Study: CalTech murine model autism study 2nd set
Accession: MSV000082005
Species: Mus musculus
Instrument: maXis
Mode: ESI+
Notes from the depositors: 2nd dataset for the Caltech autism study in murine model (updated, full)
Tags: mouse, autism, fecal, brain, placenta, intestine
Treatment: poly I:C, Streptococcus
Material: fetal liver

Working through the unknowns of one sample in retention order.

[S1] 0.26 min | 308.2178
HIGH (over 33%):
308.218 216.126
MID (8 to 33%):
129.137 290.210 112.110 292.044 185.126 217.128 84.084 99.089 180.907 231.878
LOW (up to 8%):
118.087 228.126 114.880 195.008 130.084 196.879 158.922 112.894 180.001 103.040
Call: Low-mass fragments fit 118.087 C5H12NO2+, 103.040 C4H7O3+.

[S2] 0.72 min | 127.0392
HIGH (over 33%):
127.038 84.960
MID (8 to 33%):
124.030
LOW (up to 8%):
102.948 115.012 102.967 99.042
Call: Tentative composition C6H7O3+. This scan alone may not settle the call.

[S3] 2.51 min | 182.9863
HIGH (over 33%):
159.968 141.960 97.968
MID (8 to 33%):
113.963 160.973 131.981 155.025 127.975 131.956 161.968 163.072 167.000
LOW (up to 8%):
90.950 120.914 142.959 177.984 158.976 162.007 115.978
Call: Likely inorganic or metal-containing ion. Confidence 0.80.

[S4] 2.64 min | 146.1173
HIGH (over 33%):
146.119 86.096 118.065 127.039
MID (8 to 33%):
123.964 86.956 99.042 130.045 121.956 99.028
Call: The ion is C7H16NO2+.

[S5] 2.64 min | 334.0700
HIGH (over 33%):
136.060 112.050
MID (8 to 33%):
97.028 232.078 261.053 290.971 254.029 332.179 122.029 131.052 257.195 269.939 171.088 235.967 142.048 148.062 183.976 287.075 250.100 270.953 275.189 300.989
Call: Low-mass fragments fit 112.050 C4H6N3O+. Candidate ion formulas, none certain: C11H16N3O7S+ (score 0.11, explains 59%).

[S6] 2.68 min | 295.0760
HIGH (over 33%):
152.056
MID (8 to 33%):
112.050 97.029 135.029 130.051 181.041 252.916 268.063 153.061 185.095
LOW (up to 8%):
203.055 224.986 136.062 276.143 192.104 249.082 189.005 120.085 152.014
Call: Low-mass fragments fit 112.050 C4H6N3O+, 97.029 C5H5O2+.

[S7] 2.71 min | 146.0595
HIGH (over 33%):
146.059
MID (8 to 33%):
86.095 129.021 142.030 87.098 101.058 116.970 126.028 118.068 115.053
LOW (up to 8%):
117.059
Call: Tentative composition C9H8NO+. May be an in-source fragment.

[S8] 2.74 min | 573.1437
HIGH (over 33%):
136.062 573.146 [C19H26N8O11P+ precursor]
MID (8 to 33%):
97.028 [C5H5O2+] 137.060 364.940 188.070 570.791 413.165 [C17H25N4O8+] 462.119 521.948 112.053 438.109 538.249 570.847 423.832 116.064 421.708 553.241 571.532
LOW (up to 8%):
154.086 331.201 339.977
Call: Tentative composition C19H26N8O11P+. Confidence 0.58.
Chance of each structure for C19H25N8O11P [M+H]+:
- Nc1ccn(C2OC(COP(=O)(O)OC3C(O)C(CO)OC3n3cnc4c(N)ncnc43)C(O)C2O)c(=O)n1: 15%
- Nc1ccn(C2OC(COP(=O)(O)OC3C(CO)OC(n4cnc5c(N)ncnc54)C3O)C(O)C2O)c(=O)n1: 12%
- CpA, Nc1ccn(C2OC(CO)C(OP(=O)(O)OCC3OC(n4cnc5c(N)ncnc54)C(O)C3O)C2O)c(=O)n1: 11%
- Nc1ccn(C2OC(CO)C(C(OP(=O)(O)O)C3OC(n4cnc5c(N)ncnc54)C(O)C3O)C2O)c(=O)n1: 4%
- Nc1ccn(C2OC(CO)C(O)C2OP(=O)(O)OCC2OC(n3cnc4c(N)ncnc43)C(O)C2O)c(=O)n1: 4%
- other: 54%

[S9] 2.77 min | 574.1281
HIGH (over 33%):
136.062 574.131 [C19H25N7O12P+ precursor]
MID (8 to 33%):
152.059 97.025 137.061 [C8H9O2+] 227.067
LOW (up to 8%):
112.048 526.506 572.264 436.224 235.018 216.134 266.035 473.994 265.985 301.052 384.945 502.152 572.495 399.258 151.081 242.039
Call: [M+H]+ of C19H24N7O12P; a weak lead is Nc1ncnc2c1ncn2C1OC(CO)C(O)C1OP(=O)(O)OCC1OC(n2ccc(=O)[nH]c2=O)C(O)C1O or something close to it. Confidence 0.51.
Chance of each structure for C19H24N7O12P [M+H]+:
- Nc1ncnc2c1ncn2C1OC(CO)C(OP(=O)(O)OCC2OC(n3ccc(=O)[nH]c3=O)C(O)C2O)C1O: 30%
- Uridylyladenosine, Nc1ncnc2c1ncn2C1OC(COP(=O)(O)OC2C(CO)OC(n3ccc(=O)[nH]c3=O)C2O)C(O)C1O: 19%
- Nc1ncnc2c1ncn2C1OC(COP(=O)(O)OC2C(O)C(CO)OC2n2ccc(O)nc2=O)C(O)C1O: 11%
- Nc1ncnc2c1ncn2C1OC(CO)C(O)C1OP(=O)(O)OCC1OC(n2ccc(=O)[nH]c2=O)C(O)C1O: 8%
- other: 32%

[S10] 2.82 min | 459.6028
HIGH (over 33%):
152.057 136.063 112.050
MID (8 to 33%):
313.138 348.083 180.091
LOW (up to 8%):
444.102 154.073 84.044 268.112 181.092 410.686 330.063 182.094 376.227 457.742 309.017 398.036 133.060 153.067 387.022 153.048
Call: Low-mass fragments fit 112.050 C4H6N3O+, 84.044 C4H6NO+.

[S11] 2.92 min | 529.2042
HIGH (over 33%):
511.195 [C23H31N2O11+ loss of H2O] 229.097 [C13H13N2O2+] 349.143 529.208 [C23H33N2O12+ precursor]
MID (8 to 33%):
188.070 [C11H10NO2+] 331.128 [C17H19N2O5+] 146.056 152.058 [C7H8N2O2+•] 527.172 156.078 367.152 [C17H23N2O7+] 527.270 511.147 136.062 [C7H8N2O+•] 144.077 230.108 [C18H14+•] 254.078 [C12H14O6+•] 296.090 [C14H16O7+•] 205.099 [C11H13N2O2+] 258.119 [C8H20NO8+] 212.093 [C10H14NO4+] 146.024
Call: Ion C23H33N2O12+, likely [M+H]+ of C23H32N2O12; structure open. This scan alone may not settle the call. Confidence 0.75.

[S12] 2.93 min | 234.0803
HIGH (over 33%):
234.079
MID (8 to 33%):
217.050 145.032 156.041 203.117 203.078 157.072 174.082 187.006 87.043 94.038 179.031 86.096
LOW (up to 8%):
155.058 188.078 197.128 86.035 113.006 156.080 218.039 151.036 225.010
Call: Low-mass fragments fit 87.043 C4H7O2+, 86.096 C5H12N+. Often a marker: 86.096 (leucine or isoleucine immonium); isomers are possible.

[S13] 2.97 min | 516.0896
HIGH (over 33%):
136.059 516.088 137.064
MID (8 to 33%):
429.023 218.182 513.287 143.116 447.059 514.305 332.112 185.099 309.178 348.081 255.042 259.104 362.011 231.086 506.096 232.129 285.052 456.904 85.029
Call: Low-mass fragments fit 85.029 C4H5O2+.

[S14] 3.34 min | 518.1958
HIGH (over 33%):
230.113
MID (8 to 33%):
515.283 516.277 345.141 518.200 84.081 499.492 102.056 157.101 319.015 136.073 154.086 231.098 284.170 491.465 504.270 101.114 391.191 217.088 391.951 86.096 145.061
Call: Low-mass fragments fit 86.096 C5H12N+, 84.081 C5H10N+. Often a marker: 84.081 (lysine or pipecolate immonium); isomers are possible.

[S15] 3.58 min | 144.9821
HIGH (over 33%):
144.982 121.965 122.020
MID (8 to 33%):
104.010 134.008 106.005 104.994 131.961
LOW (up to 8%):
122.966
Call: Tentative composition C5H2N2NaS+. This spectrum alone may not be enough to confirm it. Some main peaks are unassigned, so the spectrum may be mixed.

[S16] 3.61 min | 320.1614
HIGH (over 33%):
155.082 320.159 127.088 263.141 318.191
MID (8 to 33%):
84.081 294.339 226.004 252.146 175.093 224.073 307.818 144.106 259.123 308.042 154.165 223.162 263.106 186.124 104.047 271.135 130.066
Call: Low-mass fragments fit 130.066 C9H8N+, 127.088 C6H11N2O+, 84.081 C5H10N+. Often a marker: 84.081 (lysine or pipecolate immonium); isomers are possible.

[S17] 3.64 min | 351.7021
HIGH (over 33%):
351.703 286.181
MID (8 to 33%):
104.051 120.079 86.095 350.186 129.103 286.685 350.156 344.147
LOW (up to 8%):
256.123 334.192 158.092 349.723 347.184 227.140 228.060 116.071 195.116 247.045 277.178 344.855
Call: Low-mass fragments fit 129.103 C6H13N2O+, 116.071 C5H10NO2+.

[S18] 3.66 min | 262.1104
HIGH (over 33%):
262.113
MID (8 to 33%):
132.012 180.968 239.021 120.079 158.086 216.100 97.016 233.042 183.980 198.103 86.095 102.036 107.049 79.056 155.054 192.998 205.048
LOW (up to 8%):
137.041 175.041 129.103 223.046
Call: Unassigned.

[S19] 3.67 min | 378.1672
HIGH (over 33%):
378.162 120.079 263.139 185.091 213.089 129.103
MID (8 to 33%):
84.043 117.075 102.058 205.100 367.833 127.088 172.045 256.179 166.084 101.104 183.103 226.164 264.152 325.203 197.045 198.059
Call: Low-mass fragments fit 129.103 C6H13N2O+, 127.088 C6H11N2O+.

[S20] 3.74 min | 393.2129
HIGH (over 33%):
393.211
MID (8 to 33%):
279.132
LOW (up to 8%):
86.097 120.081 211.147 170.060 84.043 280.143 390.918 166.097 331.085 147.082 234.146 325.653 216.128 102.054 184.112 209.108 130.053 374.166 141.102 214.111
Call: Low-mass fragments fit 120.081 C8H10N+, 86.097 C5H12N+. Often a marker: 120.081 (phenylalanine immonium), 86.097 (leucine or isoleucine immonium); isomers are possible.

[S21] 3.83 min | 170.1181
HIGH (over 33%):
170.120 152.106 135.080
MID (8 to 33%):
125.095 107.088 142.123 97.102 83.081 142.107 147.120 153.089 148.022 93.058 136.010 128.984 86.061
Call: Losses from the precursor: CO to 142.123, H2O + NH3 to 135.080. Candidate ion formulas, none certain: C9H16NO2+ (score 0.91, explains 52%). The first would be C9H15NO2 as [M+H]+. Assuming C9H16NO2+: main product ions: 152.106 C9H14NO+, 142.123 C8H16NO+, 135.080 C9H11O+, 125.095 C8H13O+, 97.102 C7H13+, 86.061 C4H8NO+.

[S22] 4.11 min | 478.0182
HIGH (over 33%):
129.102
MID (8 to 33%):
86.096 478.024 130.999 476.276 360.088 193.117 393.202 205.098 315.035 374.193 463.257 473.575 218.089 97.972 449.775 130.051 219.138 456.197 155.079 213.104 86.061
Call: Low-mass fragments fit 130.051 C5H8NO3+, 86.096 C5H12N+, 86.061 C4H8NO+. Often a marker: 86.096 (leucine or isoleucine immonium); isomers are possible.
